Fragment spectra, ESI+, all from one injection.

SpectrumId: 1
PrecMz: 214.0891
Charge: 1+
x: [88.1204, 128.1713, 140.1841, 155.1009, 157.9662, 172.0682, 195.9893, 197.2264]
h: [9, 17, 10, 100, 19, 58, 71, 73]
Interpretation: Tentative composition C10H16NO2S+. A better scan would help confirm this. Some main peaks are unassigned, so the spectrum may be mixed. It comes off at 16 s.

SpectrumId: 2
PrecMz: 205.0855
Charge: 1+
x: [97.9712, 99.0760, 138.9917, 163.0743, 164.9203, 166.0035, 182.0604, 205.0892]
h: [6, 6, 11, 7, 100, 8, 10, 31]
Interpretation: Reads as inorganic or metal-containing ion. A better scan would help confirm this. It comes off at 11 s.

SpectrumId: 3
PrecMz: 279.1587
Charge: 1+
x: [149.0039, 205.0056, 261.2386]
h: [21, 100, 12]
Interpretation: Tentative composition C16H23O4+. A better scan would help confirm this. Some main peaks are unassigned, so the spectrum may be mixed. It comes off at 15 s.

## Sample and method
Instrument: LTQ Velos ETD
Run type: pooled QC
Method: LC-MS/MS lipidomics, positive mode
Data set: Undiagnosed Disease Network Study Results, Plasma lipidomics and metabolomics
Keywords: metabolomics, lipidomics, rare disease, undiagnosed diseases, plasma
